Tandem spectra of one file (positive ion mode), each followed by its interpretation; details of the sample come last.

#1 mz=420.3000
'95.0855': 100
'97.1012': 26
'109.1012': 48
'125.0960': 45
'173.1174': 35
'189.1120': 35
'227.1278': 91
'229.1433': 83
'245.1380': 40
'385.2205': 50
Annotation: Fragments with one fitting formula: 109.1012 C8H13+, 97.1012 C7H13+, 95.0855 C7H11+. Retention 3.0 min.

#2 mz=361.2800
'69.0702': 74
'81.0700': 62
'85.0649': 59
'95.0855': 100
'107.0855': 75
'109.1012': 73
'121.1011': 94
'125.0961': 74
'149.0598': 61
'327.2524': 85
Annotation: Candidate ion formulas, none certain: C17H37N4O4+ (100% of fragment height). Fragments with one fitting formula: 109.1012 C8H13+, 107.0855 C8H11+, 95.0855 C7H11+, 81.0700 C6H9+, 69.0702 C5H9+. Retention 3.9 min.

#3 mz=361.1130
'85.0286': 28 C4H5O2+
'97.0284': 17 C5H5O2+
'123.0440': 23 C7H7O2+
'140.0468': 87 C7H8O3+•
'155.0704': 91 C8H11O3+
'163.0756': 33 C10H11O2+ (C5H10O8 lost)
'181.0490': 19 C9H9O4+ (C6H12O6 lost)
'181.0625': 29
'199.0604': 100 C9H11O5+ (C6H10O5 lost)
'217.0747': 25
Annotation: Ion formula probably C15H21O10+. Estimated probability 0.74. Retention 0.9 min.

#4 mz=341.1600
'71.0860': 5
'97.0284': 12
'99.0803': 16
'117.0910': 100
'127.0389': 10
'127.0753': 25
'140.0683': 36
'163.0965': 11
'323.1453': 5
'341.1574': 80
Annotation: Candidate ion formulas, none certain: C18H21N4O3+ (88% of fragment height). Retention 0.7 min.

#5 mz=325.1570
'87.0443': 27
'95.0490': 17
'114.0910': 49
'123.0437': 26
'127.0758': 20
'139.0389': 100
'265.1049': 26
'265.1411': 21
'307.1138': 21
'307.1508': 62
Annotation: Fragments with one fitting formula: 127.0758 C7H11O2+, 87.0443 C4H7O2+. Retention 1.1 min.

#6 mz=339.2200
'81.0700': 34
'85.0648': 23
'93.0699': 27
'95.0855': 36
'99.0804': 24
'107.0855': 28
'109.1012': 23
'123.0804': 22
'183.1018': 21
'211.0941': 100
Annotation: Fragments with one fitting formula: 109.1012 C8H13+, 107.0855 C8H11+, 95.0855 C7H11+, 93.0699 C7H9+, 81.0700 C6H9+. Retention 3.5 min.

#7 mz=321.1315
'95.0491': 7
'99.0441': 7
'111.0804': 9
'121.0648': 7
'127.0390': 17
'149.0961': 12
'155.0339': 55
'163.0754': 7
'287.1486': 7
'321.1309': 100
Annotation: Candidate ion formulas, none certain: C17H21O6+ (91% of fragment height). The first would be C17H20O6 as [M+H]+. If C17H21O6+: fragment formulas: 163.0754 C10H11O2+, 155.0339 C7H7O4+, 149.0961 C10H13O+, 127.0390 C6H7O3+, 121.0648 C8H9O+, 111.0804 C7H11O+, 99.0441 C5H7O2+, 95.0491 C6H7O+. Retention 2.0 min.

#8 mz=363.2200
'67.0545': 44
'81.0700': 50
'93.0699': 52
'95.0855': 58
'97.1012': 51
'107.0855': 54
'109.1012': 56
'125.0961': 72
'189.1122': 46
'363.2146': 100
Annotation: Candidate ion formulas, none certain: C18H35O5S+ (95% of fragment height). Fragments with one fitting formula: 109.1012 C8H13+, 107.0855 C8H11+, 97.1012 C7H13+, 95.0855 C7H11+, 93.0699 C7H9+, 81.0700 C6H9+, 67.0545 C5H7+. Retention 3.2 min.

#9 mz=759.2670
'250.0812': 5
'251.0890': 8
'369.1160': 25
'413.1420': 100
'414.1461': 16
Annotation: Unassigned. Retention 0.6 min.

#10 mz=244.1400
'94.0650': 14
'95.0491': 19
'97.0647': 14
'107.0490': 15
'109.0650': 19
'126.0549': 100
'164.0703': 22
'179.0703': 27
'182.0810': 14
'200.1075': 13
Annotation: Fragments with one fitting formula: 94.0650 C6H8N+. Retention 0.7 min.

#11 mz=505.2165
'107.0491': 46 C7H7O+
'123.0440': 33 C7H7O2+
'133.0648': 29 C9H9O+
'154.1226': 100 C9H16NO+
'172.1332': 97 C9H18NO2+
'181.0495': 19 C9H9O4+
'197.1286': 25 C10H17N2O2+
'215.1393': 32 C10H19N2O3+
'275.1271': 21 C16H19O4+
'293.1379': 39 C16H21O5+
Annotation: Likely formula C25H32N2O9 ([M+H]+, ion C25H33N2O9+). This scan alone may not settle the call. Estimated probability 0.87. Retention 2.3 min.
Structure candidates for C25H32N2O9 [M+H]+, most likely first: CC(CCc1ccccc1)NCC(OC1OC(C(=O)O)C(O)C(O)C1O)c1ccc(O)c(C(N)=O)c1: 0.43; not listed: 0.57

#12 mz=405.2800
'81.0700': 55 C6H9+
'95.0855': 67 C7H11+
'107.0854': 63 C8H11+
'109.1012': 58 C8H13+
'125.0960': 56
'131.0855': 85 C10H11+
'149.0961': 100 C10H13O+
'213.1119': 44 C11H17O4+ (C5H24N2O5 lost)
'229.1432': 92
'249.1095': 51
Annotation: Ion formula probably C16H41N2O9+. Another ion of the same compound would help confirm this. Estimated probability 0.57. Retention 2.8 min.

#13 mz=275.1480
'99.0440': 100 C5H7O2+ (C8H16O4 lost)
'107.0855': 36 C8H11+ (C5H12O6 lost)
'109.1012': 38 C8H13+ (C5H10O6 lost)
'125.0961': 83
'143.1066': 25 C8H15O2+ (C5H8O4 lost)
'155.1066': 18 C9H15O2+ (C4H8O4 lost)
'173.1172': 47 C9H17O3+ (C4H6O3 lost)
'181.0858': 17 C10H13O3+ (C3H10O3 lost)
'241.1433': 23
'275.1477': 18 C13H23O6+ precursor
Annotation: Likely formula C13H22O6 ([M+H]+, ion C13H23O6+). Estimated probability 0.76. Retention 2.0 min.

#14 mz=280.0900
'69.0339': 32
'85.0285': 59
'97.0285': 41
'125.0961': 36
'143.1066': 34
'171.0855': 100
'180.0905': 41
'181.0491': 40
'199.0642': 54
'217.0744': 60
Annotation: Fragments with one fitting formula: 85.0285 C4H5O2+, 69.0339 C4H5O+. Retention 0.9 min.

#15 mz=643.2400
'59.0496': 10 C3H7O+
'107.0854': 12 C8H11+
'125.0960': 19
'143.1067': 14 C8H15O2+
'167.0703': 100 C9H11O3+
'173.0596': 22 C11H9O2+
'181.0495': 37 C9H9O4+
'279.1374': 28 C19H19O2+
'335.1818': 13
'417.1543': 37 C22H25O8+
Annotation: Ion formula probably C33H39O13+. This scan alone may not settle the call. Estimated probability 0.82. Retention 2.5 min.

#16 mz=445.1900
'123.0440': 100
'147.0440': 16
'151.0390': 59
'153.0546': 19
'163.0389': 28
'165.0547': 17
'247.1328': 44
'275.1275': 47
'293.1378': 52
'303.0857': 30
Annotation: Candidate ion formulas, none certain: C22H29N4O4S+ (100% of fragment height). Retention 2.3 min.

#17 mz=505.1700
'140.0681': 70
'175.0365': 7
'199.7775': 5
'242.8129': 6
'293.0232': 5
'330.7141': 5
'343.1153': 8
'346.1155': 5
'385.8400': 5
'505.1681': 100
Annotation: Ion formula probably C23H30NaO11+. This scan alone may not settle the call. Retention 0.7 min.

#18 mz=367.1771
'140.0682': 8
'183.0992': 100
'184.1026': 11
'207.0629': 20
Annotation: Candidate ion formulas, none certain: C20H23N4O3+ (85% of fragment height). Retention 0.9 min.

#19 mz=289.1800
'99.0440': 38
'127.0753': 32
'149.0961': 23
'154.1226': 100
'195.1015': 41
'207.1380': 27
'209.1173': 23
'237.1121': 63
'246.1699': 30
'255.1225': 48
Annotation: No annotation. Retention 1.9 min.

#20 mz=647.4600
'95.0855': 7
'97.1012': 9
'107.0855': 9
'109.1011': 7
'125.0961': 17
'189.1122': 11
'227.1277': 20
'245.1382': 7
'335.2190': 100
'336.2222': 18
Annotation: Candidate ion formulas, none certain: C37H63N2O7+ (93% of fragment height). Fragments with one fitting formula: 109.1011 C8H13+, 107.0855 C8H11+, 97.1012 C7H13+, 95.0855 C7H11+. Retention 3.7 min.

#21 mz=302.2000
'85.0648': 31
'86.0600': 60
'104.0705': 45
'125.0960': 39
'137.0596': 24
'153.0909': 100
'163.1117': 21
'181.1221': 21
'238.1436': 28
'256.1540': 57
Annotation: Fragments with one fitting formula: 86.0600 C4H8NO+. Retention 2.8 min.

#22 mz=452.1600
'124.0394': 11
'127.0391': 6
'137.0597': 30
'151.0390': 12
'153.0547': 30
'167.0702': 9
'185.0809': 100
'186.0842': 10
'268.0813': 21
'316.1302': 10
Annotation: No confident match or formula. Retention 2.2 min.

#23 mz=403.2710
'67.0545': 36 C5H7+
'81.0700': 19 C6H9+
'95.0855': 53 C7H11+
'109.1012': 81 C8H13+
'125.0960': 29
'155.1066': 29 C9H15O2+
'173.1173': 51 C9H17O3+
'227.1277': 23 C12H19O4+ (C9H20O3 lost)
'229.1433': 100 C12H21O4+ (C9H18O3 lost)
'293.2105': 27 C18H29O3+ (C3H10O4 lost)
Annotation: Likely formula C21H38O7 ([M+H]+, ion C21H39O7+). Estimated probability 0.77. Retention 3.0 min.

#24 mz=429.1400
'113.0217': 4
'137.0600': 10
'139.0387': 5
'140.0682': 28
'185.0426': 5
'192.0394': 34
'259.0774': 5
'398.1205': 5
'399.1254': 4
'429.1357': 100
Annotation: Candidate ion formulas, none certain: C20H21N4O7+ (81% of fragment height). Retention 1.2 min.

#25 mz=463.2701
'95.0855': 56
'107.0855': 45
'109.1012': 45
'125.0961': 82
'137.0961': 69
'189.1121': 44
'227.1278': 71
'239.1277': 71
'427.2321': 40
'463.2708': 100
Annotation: Candidate ion formulas, none certain: C26H39O7+ (95% of fragment height). Fragments with one fitting formula: 109.1012 C8H13+, 107.0855 C8H11+, 95.0855 C7H11+. Retention 3.1 min.

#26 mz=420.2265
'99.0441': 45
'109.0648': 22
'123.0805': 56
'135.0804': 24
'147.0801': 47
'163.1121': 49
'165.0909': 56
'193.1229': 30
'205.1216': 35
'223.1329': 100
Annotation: Candidate ion formulas, none certain: C25H30N3O3+ (94% of fragment height). Fragments with one fitting formula: 163.1121 C11H15O+. Retention 0.7 min.

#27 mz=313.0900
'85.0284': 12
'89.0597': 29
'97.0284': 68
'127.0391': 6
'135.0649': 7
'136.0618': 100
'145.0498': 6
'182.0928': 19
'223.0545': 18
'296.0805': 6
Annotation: Fragments with one fitting formula: 89.0597 C4H9O2+, 85.0284 C4H5O2+. Commonly read as 89.0597 (polyethylene glycol unit), though other structures fit. Retention 0.3 min.

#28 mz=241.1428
'95.0492': 21 C6H7O+ (C7H14O3 lost)
'99.0440': 48 C5H7O2+ (C8H14O2 lost)
'109.0648': 20 C7H9O+ (C6H12O3 lost)
'123.0804': 21
'139.0389': 41 C7H7O3+ (C6H14O lost)
'167.0703': 100 C9H11O3+ (C4H10O lost)
'181.0863': 20 C10H13O3+ (C3H8O lost)
'183.1016': 20 C10H15O3+ (C3H6O lost)
'223.0954': 26
'241.1412': 43 C13H21O4+ precursor
Annotation: Ion formula probably C13H21O4+. This spectrum alone may not be enough to confirm it. Estimated probability 0.64. Retention 1.4 min.

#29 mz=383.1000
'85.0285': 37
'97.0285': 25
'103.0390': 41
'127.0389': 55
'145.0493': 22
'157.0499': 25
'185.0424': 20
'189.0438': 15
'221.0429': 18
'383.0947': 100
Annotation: Fragments with one fitting formula: 103.0390 C4H7O3+, 85.0285 C4H5O2+. Retention 0.7 min.

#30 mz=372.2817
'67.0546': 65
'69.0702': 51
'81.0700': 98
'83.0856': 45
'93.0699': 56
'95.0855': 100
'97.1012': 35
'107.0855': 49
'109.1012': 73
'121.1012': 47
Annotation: Fragments with one fitting formula: 109.1012 C8H13+, 107.0855 C8H11+, 97.1012 C7H13+, 95.0855 C7H11+, 93.0699 C7H9+, 83.0856 C6H11+, 81.0700 C6H9+, 69.0702 C5H9+, 67.0546 C5H7+. Retention 3.4 min.

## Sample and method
Sample origin: Homo sapiens
Instrument: Q Exactive
Method: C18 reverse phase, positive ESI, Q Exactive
Material: oral cavity swab
Extract: ethanol-water (9:1)
Time: day 4
